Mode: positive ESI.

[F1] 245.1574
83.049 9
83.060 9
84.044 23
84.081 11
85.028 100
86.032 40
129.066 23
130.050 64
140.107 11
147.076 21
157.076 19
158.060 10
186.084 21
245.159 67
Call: Ion formula C12H22NO4+; adduct and structure open. Class: Fatty Acyls. What was isolated is the M+1 isotope of that ion. (p = 0.97). CE 30.

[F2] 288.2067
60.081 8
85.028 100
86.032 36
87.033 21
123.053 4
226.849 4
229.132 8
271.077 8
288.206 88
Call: Small ions: 85.028 C4H5O2+, 60.081 C3H10N+. Often a marker: 85.028 (the acylcarnitine marker); isomers are possible. Formula: undetermined. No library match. CE 30.

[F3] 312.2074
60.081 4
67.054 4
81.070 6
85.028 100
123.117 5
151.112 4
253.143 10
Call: Small ions: 123.117 C9H15+, 85.028 C4H5O2+, 81.070 C6H9+. Often a marker: 85.028 (the acylcarnitine marker); isomers are possible. Formula: undetermined. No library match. CE 30.

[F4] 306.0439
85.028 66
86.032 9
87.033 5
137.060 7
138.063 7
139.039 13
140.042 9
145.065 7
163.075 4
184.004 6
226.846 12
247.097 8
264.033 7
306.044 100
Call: Mass differences fit C2H2O to 264.033. Small ions: 139.039 C7H7O3+, 137.060 C8H9O2+, 85.028 C4H5O2+. Formula: undetermined. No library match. CE 30.

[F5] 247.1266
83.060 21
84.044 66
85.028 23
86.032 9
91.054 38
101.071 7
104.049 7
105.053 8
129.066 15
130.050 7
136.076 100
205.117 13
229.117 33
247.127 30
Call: Likely 4-Acetamidoantipyrine, CC(=O)Nc1c(C)n(C)n(-c2ccccc2)c1=O (C13H15N3O2, [M+H]+). What was isolated is the M+1 isotope of that ion. (p = 0.76). CE 30.

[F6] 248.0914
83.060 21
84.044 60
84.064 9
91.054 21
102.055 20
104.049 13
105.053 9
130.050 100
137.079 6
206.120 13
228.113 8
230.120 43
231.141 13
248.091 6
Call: Tentatively N-Phenylacetylglutamic acid, O=C(O)CCC(NC(=O)Cc1ccccc1)C(=O)O or a related isomer (C13H15NO5, [M+H-H2O]+). Class: Carboxylic acids and derivatives. (p = 0.57). CE 30.
Peak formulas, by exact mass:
- m/z 248.091 C13H14NO4+ precursor
- m/z 130.050 C5H8NO3+
- m/z 104.049 C7H6N+
- m/z 102.055 C4H8NO2+
- m/z 91.054 C7H7+
- m/z 84.044 C4H6NO+
Structure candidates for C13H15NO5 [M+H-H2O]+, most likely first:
- 0.40 N-Phenylacetylglutamic acid, O=C(O)CCC(NC(=O)Cc1ccccc1)C(=O)O
- 0.60 none of these

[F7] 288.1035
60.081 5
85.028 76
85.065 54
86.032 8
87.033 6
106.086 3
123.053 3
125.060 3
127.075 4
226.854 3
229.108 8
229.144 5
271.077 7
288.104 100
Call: Likely Phenylacetylglutamine, NC(=O)CCC(NC(=O)Cc1ccccc1)C(=O)O (C13H16N2O4, [M+Na]+). What was isolated is the M+1 isotope of that ion. (p = 0.81). CE 30.

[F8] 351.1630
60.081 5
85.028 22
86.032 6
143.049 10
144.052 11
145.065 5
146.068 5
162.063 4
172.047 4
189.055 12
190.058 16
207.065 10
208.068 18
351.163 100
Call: Small ions: 85.028 C4H5O2+, 60.081 C3H10N+. Often a marker: 85.028 (the acylcarnitine marker); isomers are possible. Formula: undetermined. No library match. CE 30.

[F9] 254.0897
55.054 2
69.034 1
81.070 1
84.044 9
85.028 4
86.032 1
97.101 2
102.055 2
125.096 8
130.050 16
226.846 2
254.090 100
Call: [M+Na]+ of C12H13N3O2; best candidate, uncertain: 4-Formylaminoantipyrine, Cc1c(NC=O)c(=O)n(-c2ccccc2)n1C. Class: Azoles. Another ion of the same compound would help confirm this. (p = 0.55). CE 30.
Peak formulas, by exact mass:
- m/z 254.090 C12H13N3NaO2+ precursor
- m/z 130.050 C6H7N2Na+•
- m/z 102.055 C4H8NO2+
- m/z 85.028 C4H5O2+
- m/z 84.044 C4H6NO+
- m/z 81.070 C6H9+
- m/z 69.034 C4H5O+
- m/z 55.054 C4H7+

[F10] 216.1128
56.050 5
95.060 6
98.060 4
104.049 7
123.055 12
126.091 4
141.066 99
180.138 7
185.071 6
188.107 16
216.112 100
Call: C12H14N3O+; most likely C12H13N3O as [M+H]+. No structure assigned. CE 30.

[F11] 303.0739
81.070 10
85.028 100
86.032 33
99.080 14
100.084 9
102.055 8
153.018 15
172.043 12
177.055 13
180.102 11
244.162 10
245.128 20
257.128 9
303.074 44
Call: Likely Phenylacetylglutamine, NC(=O)CCC(NC(=O)Cc1ccccc1)C(=O)O (C13H16N2O4, [M+K]+). Class: Carboxylic acids and derivatives. Another ion of the same compound would help confirm this. (p = 0.88). CE 30.
Peak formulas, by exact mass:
- m/z 303.074 C13H16KN2O4+ precursor
- m/z 180.102 C10H14NO2+
- m/z 177.055 C10H9O3+
- m/z 153.018 C7H5O4+
- m/z 102.055 C4H8NO2+
- m/z 99.080 C6H11O+
- m/z 85.028 C4H5O2+
- m/z 81.070 C6H9+

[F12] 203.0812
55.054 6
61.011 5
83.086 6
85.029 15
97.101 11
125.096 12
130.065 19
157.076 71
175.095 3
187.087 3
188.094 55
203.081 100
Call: C11H11N2O2+; most likely C11H10N2O2 as [M+H]+. No structure assigned. (p = 0.84). CE 30.
Peak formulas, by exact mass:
- m/z 203.081 C11H11N2O2+ precursor
- m/z 157.076 C10H9N2+ loss of CH2O2
- m/z 130.065 C9H8N+ loss of C2H3NO2
- m/z 85.029 C4H5O2+
- m/z 55.054 C4H7+

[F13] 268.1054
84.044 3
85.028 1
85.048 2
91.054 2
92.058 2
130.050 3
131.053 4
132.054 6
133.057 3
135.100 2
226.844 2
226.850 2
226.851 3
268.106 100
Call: Ion formula C13H15N3NaO2+; adduct and structure open. Another ion of the same compound would help confirm this. CE 30.

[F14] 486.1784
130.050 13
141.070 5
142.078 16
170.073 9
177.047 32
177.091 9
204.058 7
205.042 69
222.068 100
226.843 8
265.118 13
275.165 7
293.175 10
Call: Small ions: 141.070 C11H9+, 130.050 C5H8NO3+. Ranked ion formulas (unconfirmed): C25H29ClN3O5+ (95% of fragment height). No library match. CE 30.

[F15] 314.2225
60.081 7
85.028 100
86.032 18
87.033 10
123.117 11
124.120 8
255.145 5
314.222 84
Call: Small ions: 123.117 C9H15+, 85.028 C4H5O2+, 60.081 C3H10N+. Often a marker: 85.028 (the acylcarnitine marker); isomers are possible. Formula: undetermined. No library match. CE 30.
